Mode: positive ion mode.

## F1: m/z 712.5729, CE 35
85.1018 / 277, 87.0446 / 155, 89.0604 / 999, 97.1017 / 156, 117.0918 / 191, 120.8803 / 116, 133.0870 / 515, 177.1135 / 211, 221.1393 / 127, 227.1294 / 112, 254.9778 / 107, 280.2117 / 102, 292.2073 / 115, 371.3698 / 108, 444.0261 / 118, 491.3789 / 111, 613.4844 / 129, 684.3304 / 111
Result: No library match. Formula: undetermined. Small ions: 97.1017 C7H13+, 89.0604 C4H9O2+, 87.0446 C4H7O2+, 85.1018 C6H13+. Possible markers: 89.0604 (polyethylene glycol unit). The spectrum may be mixed. Observed at 3.0 min.

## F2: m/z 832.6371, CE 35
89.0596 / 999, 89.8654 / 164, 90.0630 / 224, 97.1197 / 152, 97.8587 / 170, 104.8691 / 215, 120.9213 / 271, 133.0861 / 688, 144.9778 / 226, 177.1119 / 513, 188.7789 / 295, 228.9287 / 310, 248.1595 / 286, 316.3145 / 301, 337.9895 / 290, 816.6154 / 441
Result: Best ion formula, uncertain: C42H90NO14+. A better scan would help confirm this. Observed at 3.0 min.

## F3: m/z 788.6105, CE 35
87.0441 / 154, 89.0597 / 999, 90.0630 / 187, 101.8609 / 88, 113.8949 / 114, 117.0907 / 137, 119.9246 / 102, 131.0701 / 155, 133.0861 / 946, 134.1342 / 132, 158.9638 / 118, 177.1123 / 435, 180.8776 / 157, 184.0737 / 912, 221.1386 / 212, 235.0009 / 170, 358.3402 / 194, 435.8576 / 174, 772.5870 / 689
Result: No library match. Formula: undetermined. Small ions: 131.0701 C6H11O3+, 117.0907 C6H13O2+, 89.0597 C4H9O2+, 87.0441 C4H7O2+. Possible markers: 89.0597 (polyethylene glycol unit). Observed at 3.0 min.

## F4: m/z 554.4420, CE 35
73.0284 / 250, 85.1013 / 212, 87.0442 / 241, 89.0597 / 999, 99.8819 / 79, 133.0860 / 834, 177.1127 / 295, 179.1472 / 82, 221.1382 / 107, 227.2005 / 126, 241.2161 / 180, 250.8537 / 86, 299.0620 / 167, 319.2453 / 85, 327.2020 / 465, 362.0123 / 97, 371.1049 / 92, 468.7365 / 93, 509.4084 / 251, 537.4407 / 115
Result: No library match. Formula: undetermined. Small ions: 89.0597 C4H9O2+, 87.0442 C4H7O2+, 85.1013 C6H13+, 73.0284 C3H5O2+. Possible markers: 89.0597 (polyethylene glycol unit). The spectrum may be mixed. Observed at 3.1 min.

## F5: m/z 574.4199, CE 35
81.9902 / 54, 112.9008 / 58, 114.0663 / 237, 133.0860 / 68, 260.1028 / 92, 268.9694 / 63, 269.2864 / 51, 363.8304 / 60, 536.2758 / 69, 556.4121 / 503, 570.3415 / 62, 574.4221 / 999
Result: Best ion formula, uncertain: C33H56N3O5+. A better scan would help confirm this. Estimated probability 0.71. Observed at 3.1 min.
Peak assignments: 574.4221 C33H56N3O5+ precursor | 556.4121 C33H54N3O4+ loss of H2O | 260.1028 C13H14N3O3+ | 114.0663 C4H8N3O+

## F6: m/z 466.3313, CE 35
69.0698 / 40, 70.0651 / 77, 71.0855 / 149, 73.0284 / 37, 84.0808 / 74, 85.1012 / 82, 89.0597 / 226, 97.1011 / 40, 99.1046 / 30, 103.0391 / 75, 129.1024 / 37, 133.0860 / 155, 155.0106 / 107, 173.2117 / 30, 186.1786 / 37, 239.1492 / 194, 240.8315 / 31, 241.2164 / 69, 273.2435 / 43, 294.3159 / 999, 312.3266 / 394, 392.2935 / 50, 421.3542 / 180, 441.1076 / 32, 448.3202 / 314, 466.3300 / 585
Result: Likely formula C23H48NO6P ([M+H]+, ion C23H49NO6P+). Likely class: Glycerophospholipids. Estimated probability 0.78. The spectrum may be mixed. Observed at 3.1 min.
Candidates for C23H48NO6P [M+H]+, with the chance of each: 4% CCCCCCCCC=CCCCCCCCCC(CN)OP(=O)(O)OCC(O)CO | 4% CCCCCCCCC=CCCCCCCCCNCCOP(=O)(O)OCC(O)CO (in silico) | 92% none of these
Peak assignments: 466.3300 C23H49NO6P+ precursor | 448.3202 C23H47NO5P+ loss of H2O | 392.2935 C20H43NO4P+ loss of C3H6O2 | 312.3266 C20H42NO+ | 294.3159 C20H40N+ | 273.2435 C16H33O3+ | 241.2164 C15H29O2+ | 155.0106 C3H8O5P+ | 103.0391 C4H7O3+ | 97.1011 C7H13+ | 85.1012 C6H13+ | 84.0808 C5H10N+ | 71.0855 C5H11+ | 70.0651 C4H8N+ | 69.0698 C5H9+

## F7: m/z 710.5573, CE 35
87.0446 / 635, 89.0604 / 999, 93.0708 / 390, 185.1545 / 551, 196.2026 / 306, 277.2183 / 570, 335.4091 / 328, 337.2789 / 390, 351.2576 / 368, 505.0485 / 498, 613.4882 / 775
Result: Best ion formula, uncertain: C41H76NO8+. A better scan would help confirm this. Observed at 3.1 min.

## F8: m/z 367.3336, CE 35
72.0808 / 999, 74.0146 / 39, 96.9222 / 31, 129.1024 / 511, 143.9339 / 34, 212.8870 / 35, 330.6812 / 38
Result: Best ion formula, uncertain: C22H43N2O2+. A better scan would help confirm this. Estimated probability 0.72. Observed at 3.1 min.
Peak assignments: 129.1024 C6H13N2O+ | 72.0808 C4H10N+

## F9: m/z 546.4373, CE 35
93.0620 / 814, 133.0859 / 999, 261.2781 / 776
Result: Best ion formula, uncertain: C30H60NO7+. Observed at 3.1 min.

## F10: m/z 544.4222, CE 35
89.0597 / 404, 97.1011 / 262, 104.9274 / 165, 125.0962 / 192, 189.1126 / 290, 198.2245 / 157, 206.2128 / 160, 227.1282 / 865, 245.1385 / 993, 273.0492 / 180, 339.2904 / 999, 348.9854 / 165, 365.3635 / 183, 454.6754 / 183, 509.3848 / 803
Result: Best ion formula, uncertain: C30H58NO7+. Observed at 3.1 min.
Peak assignments: 509.3848 C30H53O6+ loss of H2O + NH3 | 339.2904 C21H39O3+ | 245.1385 C12H21O5+ | 227.1282 C12H19O4+ | 189.1126 C9H17O4+ | 125.0962 C8H13O+ | 97.1011 C7H13+

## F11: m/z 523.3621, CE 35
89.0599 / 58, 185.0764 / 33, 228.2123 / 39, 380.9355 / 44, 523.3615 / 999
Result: The ion is C28H52NaO7+. A better scan would help confirm this. Observed at 3.1 min.

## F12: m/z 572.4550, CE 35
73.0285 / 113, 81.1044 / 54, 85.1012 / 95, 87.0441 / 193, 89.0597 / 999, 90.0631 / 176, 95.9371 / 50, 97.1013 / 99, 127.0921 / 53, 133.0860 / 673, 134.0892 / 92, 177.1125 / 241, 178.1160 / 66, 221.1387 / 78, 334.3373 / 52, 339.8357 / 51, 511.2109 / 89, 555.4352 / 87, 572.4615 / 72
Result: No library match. Tentative formulas, best first: C32H62NO7+ 0.18. Small ions: 97.1013 C7H13+, 89.0597 C4H9O2+, 87.0441 C4H7O2+, 85.1012 C6H13+, 73.0285 C3H5O2+. Possible markers: 89.0597 (polyethylene glycol unit). The spectrum may be mixed. Observed at 3.1 min.

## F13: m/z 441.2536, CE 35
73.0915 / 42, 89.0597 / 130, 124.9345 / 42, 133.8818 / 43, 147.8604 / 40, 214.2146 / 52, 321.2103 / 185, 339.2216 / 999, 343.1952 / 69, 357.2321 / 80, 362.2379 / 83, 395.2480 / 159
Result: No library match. Tentative formulas, best first: C21H37N4O4S+ 0.39. Small ions: 89.0597 C4H9O2+. The spectrum may be mixed. Observed at 3.1 min.

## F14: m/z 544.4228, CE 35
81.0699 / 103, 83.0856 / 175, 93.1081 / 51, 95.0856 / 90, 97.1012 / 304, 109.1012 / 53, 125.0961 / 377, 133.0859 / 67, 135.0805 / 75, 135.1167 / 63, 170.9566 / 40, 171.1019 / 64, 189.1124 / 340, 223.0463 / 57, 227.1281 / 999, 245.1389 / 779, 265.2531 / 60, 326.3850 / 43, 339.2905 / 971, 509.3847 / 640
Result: Best ion formula, uncertain: C30H58NO7+. Observed at 3.2 min.
Peak assignments: 509.3847 C30H53O6+ loss of H2O + NH3 | 339.2905 C21H39O3+ | 265.2531 C18H33O+ | 245.1389 C12H21O5+ | 227.1281 C12H19O4+ | 189.1124 C9H17O4+ | 171.1019 C9H15O3+ | 135.1167 C10H15+ | 135.0805 C9H11O+ | 125.0961 C8H13O+ | 109.1012 C8H13+ | 97.1012 C7H13+ | 95.0856 C7H11+ | 83.0856 C6H11+ | 81.0699 C6H9+

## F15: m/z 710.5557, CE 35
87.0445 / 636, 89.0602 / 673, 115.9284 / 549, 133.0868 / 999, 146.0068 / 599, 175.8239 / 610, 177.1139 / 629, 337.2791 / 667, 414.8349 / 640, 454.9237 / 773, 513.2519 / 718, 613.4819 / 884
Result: Best ion formula, uncertain: C41H76NO8+. A better scan would help confirm this. Observed at 3.2 min.

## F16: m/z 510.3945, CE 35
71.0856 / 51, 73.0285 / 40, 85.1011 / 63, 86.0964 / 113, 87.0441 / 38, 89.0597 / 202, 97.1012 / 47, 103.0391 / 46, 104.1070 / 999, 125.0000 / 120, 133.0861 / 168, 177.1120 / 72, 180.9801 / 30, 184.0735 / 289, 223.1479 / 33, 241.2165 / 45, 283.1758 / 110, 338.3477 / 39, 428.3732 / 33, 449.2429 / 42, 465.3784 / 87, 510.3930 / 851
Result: Likely formula C26H56NO6P ([M+H]+, ion C26H57NO6P+). Likely class: Glycerophospholipids. Estimated probability 0.92. The spectrum may be mixed. Observed at 3.2 min.
Peak assignments: 510.3930 C26H57NO6P+ precursor | 241.2165 C15H29O2+ | 184.0735 C5H15NO4P+ | 125.0000 C2H6O4P+ | 104.1070 C5H14NO+ | 103.0391 C4H7O3+ | 97.1012 C7H13+ | 86.0964 C5H12N+ | 85.1011 C6H13+ | 71.0856 C5H11+

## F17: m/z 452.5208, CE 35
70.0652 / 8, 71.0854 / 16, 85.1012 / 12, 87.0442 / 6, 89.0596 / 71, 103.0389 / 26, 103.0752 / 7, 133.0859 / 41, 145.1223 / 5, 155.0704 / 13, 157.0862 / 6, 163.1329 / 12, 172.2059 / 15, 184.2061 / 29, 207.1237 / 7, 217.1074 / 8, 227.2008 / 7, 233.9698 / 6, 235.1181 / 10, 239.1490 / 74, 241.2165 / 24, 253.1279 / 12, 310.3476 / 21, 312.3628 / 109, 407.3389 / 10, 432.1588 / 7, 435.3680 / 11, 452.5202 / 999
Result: Likely tris-decyl(methyl)azanium, CCCCCCCCCC[N+](C)(CCCCCCCCCC)CCCCCCCCCC or a close isomer (C31H66N, [M]+). The spectrum may be mixed. Observed at 3.2 min.

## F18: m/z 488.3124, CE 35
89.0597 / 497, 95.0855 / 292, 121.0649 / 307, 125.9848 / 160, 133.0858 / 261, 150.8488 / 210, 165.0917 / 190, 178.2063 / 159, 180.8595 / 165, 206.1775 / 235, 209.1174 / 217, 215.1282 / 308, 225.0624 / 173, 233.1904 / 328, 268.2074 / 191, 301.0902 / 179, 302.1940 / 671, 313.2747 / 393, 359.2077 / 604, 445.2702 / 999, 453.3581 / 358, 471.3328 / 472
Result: Best ion formula, uncertain: C23H48NNaO6P+. A better scan would help confirm this. Observed at 3.2 min.

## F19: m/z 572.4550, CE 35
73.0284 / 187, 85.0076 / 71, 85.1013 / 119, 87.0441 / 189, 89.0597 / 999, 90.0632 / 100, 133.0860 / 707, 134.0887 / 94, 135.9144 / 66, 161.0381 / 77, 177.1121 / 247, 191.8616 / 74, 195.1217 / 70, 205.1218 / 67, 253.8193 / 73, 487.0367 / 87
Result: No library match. Tentative formulas, best first: C32H62NO7+ 0.25. Small ions: 89.0597 C4H9O2+, 87.0441 C4H7O2+, 85.1013 C6H13+, 73.0284 C3H5O2+. Possible markers: 89.0597 (polyethylene glycol unit). The spectrum may be mixed. Observed at 3.2 min.

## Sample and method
Organism or sample type: Homo sapiens
Acquired on: Obitrap ID-X Tribrid
This injection: method: reversed-phase C18, positive ESI, lipidomics; material: tibial bone; clinical group: deceased body donor; decomposition stage: Fresh; time: 2-10 days (fresh, pre-placement)
Dataset: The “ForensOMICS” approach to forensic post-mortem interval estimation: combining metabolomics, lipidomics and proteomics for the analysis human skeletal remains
